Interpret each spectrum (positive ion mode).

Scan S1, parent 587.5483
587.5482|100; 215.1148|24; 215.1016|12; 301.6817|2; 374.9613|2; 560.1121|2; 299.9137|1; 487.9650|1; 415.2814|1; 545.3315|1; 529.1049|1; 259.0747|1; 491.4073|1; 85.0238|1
Composition C36H72N2NaO2+; not identified further. Another ion of the same compound would help confirm this. It comes off at 830 s.

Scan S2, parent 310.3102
310.3103|100 <precursor>; 221.0225|14; 72.0449|12 <C3H6NO+>; 221.0102|10; 220.9904|9; 83.0861|9 <C6H11+>; 228.2318|8 <C14H30NO+>; 97.1017|6 <C7H13+>; 269.1472|6; 114.0916|6 <C6H12NO+>; 111.1170|5 <C8H15+>; 121.1015|5 <C9H13+>; 275.2740|4 <C20H35+>; 293.2828|4; 69.0705|4 <C5H9+>; 128.1070|4 <C7H14NO+>; 97.0652|4 <C6H9O+>; 123.9692|4; 95.0860|3 <C7H11+>; 308.1112|3; 169.9422|3; 220.9626|3
Composition C20H40NO+; not identified further. May be an in-source fragment. Estimated probability 1.00. It comes off at 828 s.

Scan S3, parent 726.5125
726.5120|100 <precursor>; 550.4801|81 <C32H65NNaO4+>; 592.4926|2; 685.4352|2; 500.3205|2; 532.4671|1; 561.0755|1; 562.0067|1; 113.9742|1; 449.3012|1; 301.6815|1; 108.0524|1; 100.1125|1; 389.2079|1; 210.9862|1; 186.1806|1; 638.5916|1; 81.9786|1; 146.9403|1; 127.1127|1; 76.9617|1
Likely formula C38H73NO10 ([M+Na]+, ion C38H73NNaO10+). Likely class: Sphingolipids. Estimated probability 0.83. It comes off at 780 s.
Possible structures for C38H73NO10 [M+Na]+ (probability): Alpha-Galactouronosylceramide II, CCCCCCCCCCCCCCCC(O)C(COC1OC(C(=O)O)C(O)C(O)C1O)NC(=O)C(O)CCCCCCCCCCCC: 0.39; CCCCCCCCCCCCCCC(O)C(O)C(COC1OC(C(=O)O)C(O)C(O)C1O)NC(=O)CCCCCCCCCCCCC (in silico): 0.07; other: 0.54

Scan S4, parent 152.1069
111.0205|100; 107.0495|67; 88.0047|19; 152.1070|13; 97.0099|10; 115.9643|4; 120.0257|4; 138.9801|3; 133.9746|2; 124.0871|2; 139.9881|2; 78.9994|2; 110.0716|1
Ion formula probably C9H14NO+. Much of the strong signal is not assigned to this ion. It comes off at 806 s.

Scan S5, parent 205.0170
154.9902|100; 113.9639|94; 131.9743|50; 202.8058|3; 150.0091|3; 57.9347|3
Probably not a sample metabolite as such: iron adduct ion, FeC7H9N4+. Estimated probability 0.87. It comes off at 820 s.

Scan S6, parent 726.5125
726.5124|100 <precursor>; 550.4803|72 <C32H65NNaO4+>; 218.9061|18; 685.4322|3; 592.4935|2; 429.4251|2; 374.4398|2; 515.8484|2; 268.0801|2; 578.4355|2; 131.1301|2; 53.0571|2; 64.8958|2
Likely formula C38H73NO10 ([M+Na]+, ion C38H73NNaO10+). Likely class: Sphingolipids. This scan alone may not settle the call. Estimated probability 0.78. It comes off at 838 s.
Possible structures for C38H73NO10 [M+Na]+ (probability): Alpha-Galactouronosylceramide II, CCCCCCCCCCCCCCCC(O)C(COC1OC(C(=O)O)C(O)C(O)C1O)NC(=O)C(O)CCCCCCCCCCCC: 0.28; CCCCCCCCCCCCCCC(O)C(O)C(COC1OC(C(=O)O)C(O)C(O)C1O)NC(=O)CCCCCCCCCCCCC (in silico): 0.05; other: 0.67

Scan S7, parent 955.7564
955.7567|100 <precursor>; 657.5059|39 <C39H70NaO6+>; 301.6832|11; 321.2411|6 <C18H34NaO3+>; 836.6063|6; 134.0453|5; 392.0105|5; 172.0517|4 <C11H8O2+•>; 428.4203|4; 107.9192|4
Ion formula probably C57H104NaO9+. It comes off at 842 s.

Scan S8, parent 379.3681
338.3415|100 <C22H44NO+>; 321.3151|22 <C22H41O+>; 97.1017|20 <C7H13+>; 83.0861|18 <C6H11+>; 69.0706|17 <C5H9+>; 303.3046|13 <C22H39+>; 95.0860|12 <C7H11+>; 135.1168|11 <C10H15+>; 81.0705|11 <C6H9+>; 71.0862|10 <C5H11+>; 114.0916|10 <C6H12NO+>; 57.0707|10 <C4H9+>; 111.1173|9 <C8H15+>; 221.0321|8; 109.1017|8 <C8H13+>; 121.1015|7 <C9H13+>; 128.1071|6 <C7H14NO+>; 221.0205|6; 149.1325|6 <C11H17+>; 123.1170|5 <C9H15+>; 55.0550|5 <C4H7+>; 111.0809|5 <C7H11O+>
Ion formula probably C24H47N2O+. Another ion of the same compound would help confirm this. Estimated probability 0.78. It comes off at 825 s.

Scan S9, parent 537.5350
282.2788|100 <C18H36NO+>; 281.2948|32 <C18H37N2+>; 299.3055|29 <C18H39N2O+>; 537.5344|16 <precursor>; 221.0314|9; 221.0166|6; 221.0187|6; 220.9985|5; 221.0427|5; 530.4807|2; 338.2117|2; 308.9171|2; 297.1455|2; 205.1919|2; 229.7970|2; 65.9119|2; 86.9201|2; 52.9297|2; 62.9299|2
Ion formula probably C34H69N2O2+. The call may need more than this one scan. Estimated probability 0.82. It comes off at 824 s.
Possible structures for C34H68N2O2 [M+H]+ (probability): N-[2-(hexadecanoylamino)ethyl]hexadecanamide, CCCCCCCCCCCCCCCC(=O)NCCNC(=O)CCCCCCCCCCCCCCC: 0.48; other: 0.52

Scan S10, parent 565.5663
310.3101|100 <C20H40NO+>; 282.2788|96 <C18H36NO+>; 281.2952|32 <C18H37N2+>; 309.3261|29 <C20H41N2+>; 565.5653|29 <precursor>; 299.3047|26; 327.3369|22 <C20H43N2O+>; 310.2896|5; 77.0403|3; 521.7284|3; 268.1411|3; 171.1149|3; 133.8828|3; 124.9015|3; 223.1853|3; 117.9113|3; 109.9488|3
Likely N-[2-(hexadecanoylamino)ethyl]octadecanamide, CCCCCCCCCCCCCCCCCC(=O)NCCNC(=O)CCCCCCCCCCCCCCC or a close isomer (C36H72N2O2, [M+H]+). Likely class: Fatty Acyls. Estimated probability 0.73. It comes off at 841 s.
Possible structures for C36H72N2O2 [M+H]+ (probability): N-[2-(hexadecanoylamino)ethyl]octadecanamide, CCCCCCCCCCCCCCCCCC(=O)NCCNC(=O)CCCCCCCCCCCCCCC: 0.73; other: 0.27

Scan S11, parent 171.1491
171.1491|100 <precursor>; 89.0714|46 <C3H9N2O+>; 72.0450|26 <C3H6NO+>; 83.0861|6 <C6H11+>; 100.1125|5 <C6H14N+>; 55.0550|1; 130.1593|1
Likely formula C9H18N2O ([M+H]+, ion C9H19N2O+). Estimated probability 0.90. It comes off at 804 s.
Possible structures for C9H18N2O [M+H]+ (probability): 3-Cyclohexyl-1,1-dimethylurea, CN(C)C(=O)NC1CCCCC1: 0.28; other: 0.72

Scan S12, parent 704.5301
510.4880|100 <C32H64NO3+>; 528.4985|35 <C32H66NO4+>; 284.2945|21 <C18H38NO+>; 266.2842|19 <C18H36N+>; 244.2270|10 <C14H30NO2+>; 60.0451|8 <C2H6NO+>; 492.4767|8; 95.0859|5 <C7H11+>; 81.0704|4 <C6H9+>; 254.2841|4; 686.5200|3; 83.0861|3; 69.0705|3; 109.1014|3; 67.0548|2; 97.1016|2; 57.0706|2; 70.0659|2; 55.0550|1; 123.1171|1; 302.3039|1; 133.1400|1
[M+H]+ of C38H73NO10; a weak lead is Alpha-Galactouronosylceramide II, CCCCCCCCCCCCCCCC(O)C(COC1OC(C(=O)O)C(O)C(O)C1O)NC(=O)C(O)CCCCCCCCCCCC or something close to it. Likely class: Sphingolipids. Estimated probability 0.70. It comes off at 790 s.
Possible structures for C38H73NO10 [M+H]+ (probability): Alpha-Galactouronosylceramide II, CCCCCCCCCCCCCCCC(O)C(COC1OC(C(=O)O)C(O)C(O)C1O)NC(=O)C(O)CCCCCCCCCCCC: 0.70; other: 0.30

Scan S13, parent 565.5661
282.2789|100 <C18H36NO+>; 310.3102|100 <C20H40NO+>; 565.5661|38 <precursor>; 309.3259|33; 281.2953|30 <C18H37N2+>; 299.3053|27 <C18H39N2O+>; 327.3371|25 <C20H43N2O+>; 220.8110|16; 220.8254|12; 103.0705|4; 423.2946|4; 112.0697|3; 73.0506|3; 70.0732|3
Likely N-[2-(hexadecanoylamino)ethyl]octadecanamide, CCCCCCCCCCCCCCCCCC(=O)NCCNC(=O)CCCCCCCCCCCCCCC or a close isomer (C36H72N2O2, [M+H]+). Likely class: Fatty Acyls. Estimated probability 0.73. It comes off at 801 s.
Possible structures for C36H72N2O2 [M+H]+ (probability): N-[2-(hexadecanoylamino)ethyl]octadecanamide, CCCCCCCCCCCCCCCCCC(=O)NCCNC(=O)CCCCCCCCCCCCCCC: 0.73; other: 0.27

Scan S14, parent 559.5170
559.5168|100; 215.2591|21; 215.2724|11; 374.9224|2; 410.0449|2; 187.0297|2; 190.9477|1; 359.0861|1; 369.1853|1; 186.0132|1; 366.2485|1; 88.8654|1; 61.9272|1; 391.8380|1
Composition C34H68N2NaO2+; not identified further. Another ion of the same compound would help confirm this. It comes off at 812 s.

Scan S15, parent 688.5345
494.4931|100 <C32H64NO2+>; 512.5034|30 <C32H66NO3+>; 284.2946|28 <C18H38NO+>; 228.2324|20 <C14H30NO+>; 266.2840|16 <C18H36N+>; 302.3052|6 <C18H40NO2+>; 60.0451|5 <C2H6NO+>; 277.8292|5; 625.8967|5; 71.0862|5 <C5H11+>; 478.9647|4; 322.2007|4; 249.9480|4; 374.1997|4; 265.0847|4; 458.8495|4; 126.0462|4; 192.2474|4; 254.2827|4; 83.8881|4; 62.9190|4; 95.0864|4
Likely alpha-glucuronyl ceramide, CCCCCCCCCCCCCCCC(O)C(COC1OC(C(=O)O)C(O)C(O)C1O)NC(=O)CCCCCCCCCCCCC or a close isomer (C38H73NO9, [M+H]+). Likely class: Sphingolipids. Estimated probability 0.73. It comes off at 822 s.
Possible structures for C38H73NO9 [M+H]+ (probability): alpha-glucuronyl ceramide, CCCCCCCCCCCCCCCC(O)C(COC1OC(C(=O)O)C(O)C(O)C1O)NC(=O)CCCCCCCCCCCCC: 0.73; other: 0.27

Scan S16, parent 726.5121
726.5124|100 <precursor>; 550.4802|79 <C32H65NNaO4+>; 685.4364|3; 301.7036|2; 592.4921|2; 127.0223|2; 447.9044|1; 610.4592|1; 447.7022|1; 235.2239|1; 410.2271|1; 390.4318|1; 96.9683|1; 281.0475|1; 78.0603|1; 169.9532|1; 224.7814|1; 92.8890|1
Ion formula probably C38H73NNaO10+. This scan alone may not settle the call. Estimated probability 0.70. It comes off at 814 s.
Possible structures for C38H73NO10 [M+Na]+ (probability): Alpha-Galactouronosylceramide II, CCCCCCCCCCCCCCCC(O)C(COC1OC(C(=O)O)C(O)C(O)C1O)NC(=O)C(O)CCCCCCCCCCCC: 0.26; CCCCCCCCCCCCCCC(O)C(O)C(COC1OC(C(=O)O)C(O)C(O)C1O)NC(=O)CCCCCCCCCCCCC (in silico): 0.03; other: 0.71

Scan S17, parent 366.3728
366.3728|100 <precursor>; 284.2945|77 <C18H38NO+>; 83.0860|3; 102.0916|2; 57.0705|2; 325.3197|2; 97.1016|2; 301.6854|2; 88.0761|2; 128.0490|1; 326.9185|1; 318.6666|1; 217.8699|1; 95.0859|1
[M+H]+ of C24H47NO; a weak lead is N-cyclohexyloctadecanamide, CCCCCCCCCCCCCCCCCC(=O)NC1CCCCC1 or something close to it. Estimated probability 0.69. It comes off at 826 s.
Possible structures for C24H47NO [M+H]+ (probability): N-cyclohexyloctadecanamide, CCCCCCCCCCCCCCCCCC(=O)NC1CCCCC1: 0.69; other: 0.31

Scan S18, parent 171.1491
171.1491|100 <precursor>; 89.0715|48 <C3H9N2O+>; 72.0451|25 <C3H6NO+>; 100.1125|6 <C6H14N+>; 83.0861|6 <C6H11+>; 55.0550|1; 130.1592|1; 108.8504|1
Likely formula C9H18N2O ([M+H]+, ion C9H19N2O+). Estimated probability 0.90. It comes off at 834 s.
Possible structures for C9H18N2O [M+H]+ (probability): 3-Cyclohexyl-1,1-dimethylurea, CN(C)C(=O)NC1CCCCC1: 0.28; other: 0.72

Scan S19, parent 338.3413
338.3414|100 <precursor>; 321.3148|27 <C22H41O+>; 83.0861|25 <C6H11+>; 97.1016|24 <C7H13+>; 69.0705|20 <C5H9+>; 303.3042|19 <C22H39+>; 95.0860|15 <C7H11+>; 57.0706|14 <C4H9+>; 81.0705|14 <C6H9+>; 111.1171|13 <C8H15+>; 135.1168|12 <C10H15+>; 71.0862|11 <C5H11+>; 109.1015|10 <C8H13+>; 121.1014|9 <C9H13+>; 114.0916|8 <C6H12NO+>; 100.0761|8 <C5H10NO+>; 149.1325|8 <C11H17+>; 217.0652|7; 85.1017|7 <C6H13+>; 111.0807|7 <C7H11O+>; 97.0652|6 <C6H9O+>; 123.1169|6 <C9H15+>
Likely formula C22H43NO ([M+H]+, ion C22H44NO+). Likely class: Fatty Acyls. Estimated probability 0.95. It comes off at 835 s.

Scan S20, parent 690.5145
482.4568|100 <C30H60NO3+>; 500.4673|38 <C30H62NO4+>; 284.2946|23 <C18H38NO+>; 266.2842|18 <C18H36N+>; 216.1957|9 <C12H26NO2+>; 464.4464|8 <C30H58NO2+>; 60.0452|8 <C2H6NO+>; 95.0860|5 <C7H11+>; 81.0705|4 <C6H9+>; 254.2842|4; 97.1016|4; 109.1017|4; 83.0862|3; 67.0550|2; 69.0706|2; 111.1172|2; 302.3051|1; 123.1172|1; 155.0340|1; 198.1853|1; 434.4353|1
Likely the lipid HexCer 31:1;O4 (C37H71NO10, [M+H]+). Estimated probability 0.80. It comes off at 779 s.

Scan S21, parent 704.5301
510.4879|100 <C32H64NO3+>; 528.4985|34 <C32H66NO4+>; 284.2946|24 <C18H38NO+>; 266.2840|21 <C18H36N+>; 244.2271|12 <C14H30NO2+>; 492.4779|9 <C32H62NO2+>; 60.0451|7 <C2H6NO+>; 95.0860|5 <C7H11+>; 254.2839|4 <C17H36N+>; 81.0704|4 <C6H9+>; 97.1015|4; 686.5224|3; 69.0705|3; 67.0548|3; 109.1015|3; 83.0861|3; 123.1169|2; 57.0706|1; 111.1170|1; 302.3051|1; 462.4669|1; 226.2163|1
[M+H]+ of C38H73NO10; a weak lead is Alpha-Galactouronosylceramide II, CCCCCCCCCCCCCCCC(O)C(COC1OC(C(=O)O)C(O)C(O)C1O)NC(=O)C(O)CCCCCCCCCCCC or something close to it. Likely class: Sphingolipids. Estimated probability 0.70. It comes off at 831 s.
Possible structures for C38H73NO10 [M+H]+ (probability): Alpha-Galactouronosylceramide II, CCCCCCCCCCCCCCCC(O)C(COC1OC(C(=O)O)C(O)C(O)C1O)NC(=O)C(O)CCCCCCCCCCCC: 0.70; other: 0.30

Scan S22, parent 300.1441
300.1443|100 <precursor>; 106.0656|5 <C7H8N+>; 72.0450|3 <C3H6NO+>; 282.1345|2 <C14H20NO5+>; 88.0219|2; 258.9864|1; 136.8420|1; 63.9262|1; 199.8406|1; 167.0877|1; 268.8231|1; 60.9421|1
Ion formula probably C14H22NO6+. Estimated probability 0.59. It comes off at 776 s.

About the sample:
Source given for the study: environmental samples
Study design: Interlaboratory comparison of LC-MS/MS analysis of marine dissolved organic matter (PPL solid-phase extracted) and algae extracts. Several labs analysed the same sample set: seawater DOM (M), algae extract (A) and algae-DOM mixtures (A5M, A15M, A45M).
This injection: extract: PPL solid-phase extraction; method: laboratory 8; material: algae extract 5% in marine DOM
Project: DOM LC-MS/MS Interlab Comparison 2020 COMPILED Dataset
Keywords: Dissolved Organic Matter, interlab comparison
